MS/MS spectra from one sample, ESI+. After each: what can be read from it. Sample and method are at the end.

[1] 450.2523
67.0547; 13 [C5H7+]
109.1013; 40 [C8H13+]
122.0272; 16 [C3H8NO2S+]
137.0962; 6 [C9H13O+]
139.1119; 100 [C9H15O+]
155.1069; 70 [C9H15O2+]
157.1226; 6 [C9H17O2+]
173.1175; 88 [C9H17O3+]
211.1331; 19 [C12H19O3+]
293.2114; 16 [C18H29O3+]
Interpretation: Likely formula C21H39NO7S ([M+H]+, ion C21H40NO7S+). Confidence 0.88. RT = 484 s

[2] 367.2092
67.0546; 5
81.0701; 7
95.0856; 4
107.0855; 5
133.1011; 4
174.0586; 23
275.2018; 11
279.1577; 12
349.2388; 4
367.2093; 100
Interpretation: By mass alone: 133.1011 C10H13+, 107.0855 C8H11+, 95.0856 C7H11+, 81.0701 C6H9+, 67.0546 C5H7+. RT = 484 s

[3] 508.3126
67.0546; 17 [C5H7+]
97.1013; 11 [C7H13+]
109.1013; 49 [C8H13+]
119.0856; 8 [C9H11+]
125.0962; 14 [C8H13O+]
155.1068; 93 [C9H15O2+]
173.1174; 100 [C9H17O3+]
189.1123; 10 [C9H17O4+]
275.2007; 18 [C18H27O2+]
293.2113; 11
Interpretation: Best ion formula, uncertain: C24H46NO10+. Confidence 0.78. RT = 485 s

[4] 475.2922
67.0547; 46 [C5H7+]
71.0859; 19 [C5H11+]
81.0702; 71 [C6H9+]
95.0856; 59 [C7H11+]
109.1014; 26 [C8H13+]
113.0963; 23 [C7H13O+]
121.1013; 17 [C9H13+]
195.1387; 19 [C12H19O2+]
229.1560; 16
279.2323; 100 [C18H31O2+]
Interpretation: Best ion formula, uncertain: C25H39N4O5+. The call may need more than this one scan. Confidence 0.64. RT = 487 s

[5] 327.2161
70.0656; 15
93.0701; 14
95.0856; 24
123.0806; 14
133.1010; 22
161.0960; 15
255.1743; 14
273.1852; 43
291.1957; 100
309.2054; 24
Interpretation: Neutral losses: H2O to 309.2054, 2 H2O to 291.1957, 3 H2O to 273.1852. By mass alone: 133.1010 C10H13+, 123.0806 C8H11O+, 95.0856 C7H11+, 93.0701 C7H9+, 70.0656 C4H8N+. RT = 487 s

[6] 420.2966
67.0547; 27 [C5H7+]
81.0701; 36 [C6H9+]
109.1013; 31 [C8H13+]
149.1328; 26 [C11H17+]
159.1169; 28 [C12H15+]
177.1276; 27 [C12H17O+]
229.1437; 100 [C12H21O4+]
269.1752; 92
275.2009; 38 [C18H27O2+]
349.2375; 34 [C21H33O4+ loss of H9NO3]
Interpretation: Likely formula C21H38O7 ([M+NH4]+, ion C21H42NO7+). Confidence 0.81. RT = 488 s

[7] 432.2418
67.0546; 13 [C5H7+]
109.1013; 31 [C8H13+]
139.1118; 100 [C9H15O+]
155.1068; 57 [C9H15O2+]
173.1174; 74 [C9H17O3+]
211.1330; 7 [C12H19O3+]
242.1211; 8 [C12H20NO2S+]
275.2009; 9 [C18H27O2+]
293.2113; 46 [C18H29O3+]
311.2219; 11 [C18H31O4+]
Interpretation: Best ion formula, uncertain: C21H38NO6S+. Another ion of the same compound would help confirm this. Confidence 0.85. RT = 494 s

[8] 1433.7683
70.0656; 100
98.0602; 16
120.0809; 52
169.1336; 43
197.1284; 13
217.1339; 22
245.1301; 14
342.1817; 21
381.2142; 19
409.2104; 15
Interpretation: By mass alone: 169.1336 C9H17N2O+, 120.0809 C8H10N+, 98.0602 C5H8NO+, 70.0656 C4H8N+. RT = 497 s

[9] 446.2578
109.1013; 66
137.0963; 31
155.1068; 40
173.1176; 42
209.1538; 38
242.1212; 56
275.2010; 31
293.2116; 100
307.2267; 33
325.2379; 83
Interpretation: Tentative formulas, best first: C22H40NO6S+ (100% of fragment height). Assuming C22H40NO6S+: fragment formulas: 325.2379 C19H33O4+, 307.2267 C19H31O3+, 293.2116 C18H29O3+, 275.2010 C18H27O2+, 242.1212 C12H20NO2S+, 209.1538 C13H21O2+, 173.1176 C9H17O3+, 155.1068 C9H15O2+, 137.0963 C9H13O+, 109.1013 C8H13+. RT = 497 s

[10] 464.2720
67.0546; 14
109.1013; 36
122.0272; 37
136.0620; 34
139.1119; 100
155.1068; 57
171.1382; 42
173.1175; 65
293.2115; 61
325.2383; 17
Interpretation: By mass alone: 173.1175 C9H17O3+, 171.1382 C10H19O2+, 155.1068 C9H15O2+, 139.1119 C9H15O+, 136.0620 C5H6N5+, 109.1013 C8H13+, 67.0546 C5H7+. Tentative formulas, best first: C19H38N5O8+ (89% of fragment height). RT = 497 s

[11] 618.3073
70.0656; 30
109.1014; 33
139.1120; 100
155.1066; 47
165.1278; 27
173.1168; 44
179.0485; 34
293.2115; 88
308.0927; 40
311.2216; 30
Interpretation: By mass alone: 165.1278 C11H17O+, 155.1066 C9H15O2+, 139.1120 C9H15O+, 109.1014 C8H13+, 70.0656 C4H8N+. RT = 499 s

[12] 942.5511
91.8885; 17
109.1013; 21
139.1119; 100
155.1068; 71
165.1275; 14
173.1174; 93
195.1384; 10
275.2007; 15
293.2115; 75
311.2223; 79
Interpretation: By mass alone: 173.1174 C9H17O3+, 165.1275 C11H17O+, 155.1068 C9H15O2+, 139.1119 C9H15O+, 109.1013 C8H13+. RT = 500 s

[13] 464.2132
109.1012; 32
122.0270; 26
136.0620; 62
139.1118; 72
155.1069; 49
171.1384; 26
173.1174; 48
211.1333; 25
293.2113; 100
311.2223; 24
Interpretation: By mass alone: 173.1174 C9H17O3+, 171.1384 C10H19O2+, 155.1069 C9H15O2+, 139.1118 C9H15O+, 136.0620 C5H6N5+, 109.1012 C8H13+. RT = 500 s

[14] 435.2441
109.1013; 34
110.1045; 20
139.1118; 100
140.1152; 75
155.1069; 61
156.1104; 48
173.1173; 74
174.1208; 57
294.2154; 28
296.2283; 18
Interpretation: By mass alone: 173.1173 C9H17O3+, 155.1069 C9H15O2+, 139.1118 C9H15O+, 109.1013 C8H13+. RT = 502 s

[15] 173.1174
67.0546; 74 [C5H7+]
81.0702; 10 [C6H9+ loss of C3H8O3]
95.0858; 22 [C7H11+ loss of C2H6O3]
100.1120; 11
109.1013; 100 [C8H13+ loss of CH2O2 + H2O]
119.0857; 9 [C9H11+ loss of 3 H2O]
137.0966; 10 [C9H13O+ loss of 2 H2O]
145.0646; 9
145.1013; 10
155.1072; 14 [C9H15O2+ loss of H2O]
Interpretation: Likely formula C9H16O3 ([M+H]+, ion C9H17O3+). Confidence 0.85. RT = 504 s

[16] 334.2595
67.0546; 37 [C5H7+]
81.0702; 39 [C6H9+]
109.1014; 46 [C8H13+]
149.1326; 39 [C11H17+]
155.1069; 74 [C9H15O2+]
173.1175; 94 [C9H17O3+]
195.1382; 100
213.1487; 35
263.2008; 51 [C17H27O2+ loss of H9NO3]
281.2115; 28 [C17H29O3+ loss of 2 H2O + NH3]
Interpretation: Ion formula C17H36NO5+; adduct and structure open. Confidence 0.99. RT = 506 s

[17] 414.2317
70.0656; 24 [C4H8N+]
107.0856; 12 [C8H11+]
122.0272; 25 [C3H8NO2S+]
125.0963; 12 [C8H13O+]
247.2060; 44 [C17H27O+]
257.1894; 22 [C18H25O+]
275.2008; 100 [C18H27O2+]
293.2132; 17
378.2116; 14 [C21H32NO3S+ loss of 2 H2O]
396.2202; 15 [C21H34NO4S+ loss of H2O]
Interpretation: Likely formula C21H35NO5S ([M+H]+, ion C21H36NO5S+). Confidence 0.77. RT = 508 s

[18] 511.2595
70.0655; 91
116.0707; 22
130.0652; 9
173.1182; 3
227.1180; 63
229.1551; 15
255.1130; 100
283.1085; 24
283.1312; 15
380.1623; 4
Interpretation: By mass alone: 130.0652 C9H8N+, 116.0707 C5H10NO2+, 70.0655 C4H8N+. RT = 510 s

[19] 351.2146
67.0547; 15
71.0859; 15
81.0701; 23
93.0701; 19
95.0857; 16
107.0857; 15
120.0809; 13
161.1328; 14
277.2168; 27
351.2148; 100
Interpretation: By mass alone: 161.1328 C12H17+, 120.0809 C8H10N+, 107.0857 C8H11+, 95.0857 C7H11+, 93.0701 C7H9+, 81.0701 C6H9+, 71.0859 C5H11+, 67.0547 C5H7+. Tentative formulas, best first: C18H32NaO5+ (95% of fragment height). RT = 511 s

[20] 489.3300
132.0810; 10 [C9H10N+]
139.1119; 6 [C9H15O+]
144.0810; 100 [C10H10N+]
155.1070; 8 [C9H15O2+]
173.1176; 9 [C9H17O3+]
186.0916; 11 [C12H12NO+]
203.1183; 18 [C12H15N2O+]
369.1946; 6
375.2287; 14 [C21H31N2O4+]
489.3300; 11 [C28H45N2O5+ (precursor)]
Interpretation: Likely formula C28H44N2O5 ([M+H]+, ion C28H45N2O5+). Confidence 0.73. RT = 513 s

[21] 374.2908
81.0702; 27 [C6H9+]
95.0856; 27 [C7H11+]
107.0855; 16 [C8H11+]
109.1010; 14 [C8H13+]
159.1173; 16 [C12H15+]
221.1534; 19
223.1702; 21
257.1907; 28 [C18H25O+]
275.2007; 100 [C18H27O2+ loss of C2H13NO3]
293.2112; 19 [C18H29O3+ loss of C2H11NO2]
Interpretation: Likely formula C20H36O5 ([M+NH4]+, ion C20H40NO5+). Confidence 0.86. RT = 514 s

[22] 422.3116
67.0546; 25 [C5H7+]
81.0701; 28 [C6H9+]
93.0700; 21 [C7H9+]
109.1013; 23 [C8H13+]
149.1326; 28 [C11H17+]
159.1170; 26 [C12H15+]
177.1275; 26 [C12H17O+]
229.1436; 65 [C12H21O4+]
269.1749; 100
351.2533; 22 [C21H35O4+ loss of H9NO3]
Interpretation: Best ion formula, uncertain: C21H44NO7+. Confidence 0.90. RT = 514 s

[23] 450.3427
109.1012; 31 [C8H13+]
139.1119; 64 [C9H15O+]
155.1068; 51 [C9H15O2+]
173.1174; 73 [C9H17O3+]
177.1274; 22 [C12H17O+]
211.1330; 21 [C12H19O3+]
229.1437; 43 [C12H21O4+]
269.1750; 100
293.2118; 17
351.2530; 23 [C21H35O4+ loss of C2H13NO3]
Interpretation: Best ion formula, uncertain: C23H48NO7+. Confidence 0.50. RT = 515 s

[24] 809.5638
67.0547; 16 [C5H7+]
81.0701; 17 [C6H9+]
149.1326; 18 [C11H17+]
159.1171; 19 [C12H15+]
173.1178; 16 [C9H17O3+]
177.1273; 19 [C12H17O+]
229.1438; 83 [C12H21O4+]
269.1750; 100 [C15H25O4+]
351.2538; 33 [C21H35O4+]
369.2643; 16 [C21H37O5+]
Interpretation: Best ion formula, uncertain: C42H81O14+. Another ion of the same compound would help confirm this. Confidence 0.63. RT = 516 s

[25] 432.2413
67.0547; 14 [C5H7+]
109.1014; 32 [C8H13+]
139.1119; 100 [C9H15O+]
146.0272; 48 [C5H8NO2S+]
151.1118; 15 [C10H15O+]
155.1068; 58 [C9H15O2+]
173.1175; 69 [C9H17O3+]
216.1055; 26 [C10H18NO2S+]
242.1214; 21 [C12H20NO2S+]
293.2114; 75 [C18H29O3+]
Interpretation: Best ion formula, uncertain: C21H38NO6S+. Another ion of the same compound would help confirm this. Confidence 0.74. RT = 516 s

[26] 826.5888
109.1017; 12 [C8H13+]
149.1331; 13 [C11H17+]
159.1175; 13 [C12H15+]
173.1169; 16 [C9H17O3+]
177.1275; 19 [C12H17O+]
229.1436; 100 [C12H21O4+]
269.1748; 92 [C15H25O4+]
277.2166; 15 [C18H29O2+]
351.2535; 28 [C21H35O4+]
369.2639; 18 [C21H37O5+]
Interpretation: Tentatively the lipid MG 18:1;O3 (C21H40O7, [2M+NH4]+). Another ion of the same compound would help confirm this. Confidence 0.54. RT = 517 s

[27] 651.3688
70.0655; 65 [C4H8N+]
130.0499; 8 [C5H8NO3+]
147.0766; 29 [C5H11N2O3+]
227.1033; 6
244.1296; 100 [C10H18N3O4+]
309.1812; 10 [C16H25N2O4+]
Interpretation: Best ion formula, uncertain: C31H51N6O9+. Confidence 0.77. RT = 517 s

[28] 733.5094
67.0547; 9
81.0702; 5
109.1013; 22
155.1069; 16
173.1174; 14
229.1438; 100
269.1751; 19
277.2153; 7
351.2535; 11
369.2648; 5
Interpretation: Tentative formulas, best first: C39H73O12+ (97% of fragment height). Top candidate: [M+H]+ of C39H72O12. Assuming C39H73O12+: fragments: 369.2648 C21H37O5+, 351.2535 C21H35O4+, 277.2153 C18H29O2+, 269.1751 C15H25O4+, 229.1438 C12H21O4+, 173.1174 C9H17O3+, 155.1069 C9H15O2+, 109.1013 C8H13+, 81.0702 C6H9+, 67.0547 C5H7+. RT = 519 s

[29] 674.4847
81.0701; 24 [C6H9+]
107.0856; 21 [C8H11+]
133.1012; 19 [C10H13+]
149.1326; 28 [C11H17+]
155.1068; 26 [C9H15O2+]
173.1176; 35 [C9H17O3+]
195.1381; 96 [C12H19O2+]
213.1486; 61 [C12H21O3+]
275.2008; 100 [C18H27O2+]
293.2113; 31 [C18H29O3+]
Interpretation: Likely formula C36H64O10 ([M+NH4]+, ion C36H68NO10+). Confidence 0.71. RT = 521 s

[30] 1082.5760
61.0289; 17 [C2H5O2+]
85.0286; 100 [C4H5O2+]
91.0391; 30 [C3H7O3+]
97.0285; 35 [C5H5O2+]
127.0391; 47 [C6H7O3+]
145.0497; 65 [C6H9O4+]
163.0603; 33 [C6H11O5+]
255.2111; 29 [C19H27+]
273.2216; 64 [C19H29O+]
417.3365; 31 [C27H45O3+]
Interpretation: [M+NH4]+ of C51H84O23; a weak lead is CC1CCC2(OC1)OC1CC3C4CCC5CC(OC6OC(CO)C(OC7OC(COC8OC(CO)C(O)C(O)C8O)C(O)C(O)C7OC7OC(CO)C(O)C(O)C7O)C(O)C6O)CCC5(C)C4CCC3(C)C1C2C or something close to it. Likely class: Steroids and steroid derivatives. Confidence 0.53. RT = 526 s

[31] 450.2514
67.0545; 12 [C5H7+]
109.1013; 34 [C8H13+]
122.0271; 24 [C3H8NO2S+]
137.0456; 7
139.1119; 100 [C9H15O+]
155.1069; 71 [C9H15O2+]
173.1174; 88 [C9H17O3+]
193.1227; 8 [C12H17O2+]
211.1332; 26 [C12H19O3+]
293.2119; 21 [C18H29O3+]
Interpretation: Likely formula C21H39NO7S ([M+H]+, ion C21H40NO7S+). Confidence 0.88. RT = 526 s

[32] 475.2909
71.0859; 28 [C5H11+]
81.0701; 22 [C6H9+]
85.0286; 26 [C4H5O2+]
95.0856; 15 [C7H11+]
99.0805; 22 [C6H11O+]
141.1274; 19 [C9H17O+]
151.1119; 16 [C10H15O+]
163.1120; 14 [C11H15O+]
277.2165; 41 [C18H29O2+]
295.2271; 100 [C18H31O3+]
Interpretation: Best ion formula, uncertain: C24H43O9+. Confidence 0.76. RT = 530 s

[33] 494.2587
69.0339; 100 [C4H5O+]
87.0443; 21 [C4H7O2+]
119.0862; 6 [C9H11+]
155.0705; 35 [C8H11O3+]
169.1225; 15 [C10H17O2+]
173.0809; 6 [C8H13O4+]
241.1080; 9 [C12H17O5+]
259.1181; 19 [C12H19O6+]
277.1286; 7 [C12H21O7+]
363.1671; 6
Interpretation: Best ion formula, uncertain: C22H40NO11+. Confidence 0.57. RT = 530 s.
Possible structures for C22H36O11 [M+NH4]+ (probability): CCOC(=O)CC(C)OC(=O)CC(C)OC(=O)CC(C)OC(=O)CC(C)OC(=O)CC(C)O (in silico) (0.13) | something else (0.87)

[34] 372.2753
93.0700; 13 [C7H9+]
121.1013; 15 [C9H13+]
123.0805; 13 [C8H11O+]
125.0963; 25 [C8H13O+]
171.1018; 19 [C9H15O3+]
189.1119; 25 [C9H17O4+]
221.1535; 24
273.1850; 33 [C18H25O2+ loss of C2H13NO3]
291.1955; 100 [C18H27O3+ loss of C2H11NO2]
309.2064; 28 [C18H29O4+ loss of C2H9NO]
Interpretation: Best ion formula, uncertain: C20H38NO5+. Another ion of the same compound would help confirm this. Confidence 0.89. RT = 531 s

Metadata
Source given for the study: 818|Bacteroides thetaiotaomicron
Instrument: Q Exactive
Study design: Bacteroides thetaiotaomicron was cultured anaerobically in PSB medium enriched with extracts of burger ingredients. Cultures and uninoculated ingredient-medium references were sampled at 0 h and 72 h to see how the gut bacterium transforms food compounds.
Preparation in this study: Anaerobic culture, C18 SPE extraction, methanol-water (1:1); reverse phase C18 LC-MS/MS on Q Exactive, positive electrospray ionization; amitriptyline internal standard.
This injection: extract: C18 SPE, methanol-water (1:1); method: C18 reverse phase, positive mode, Q Exactive; medium: PSB; treatment: Tomato extract; time: 72 h
Title: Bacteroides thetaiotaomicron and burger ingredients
Keywords: anaerobic bacteria, human gut microbiome, food ingredients, burger
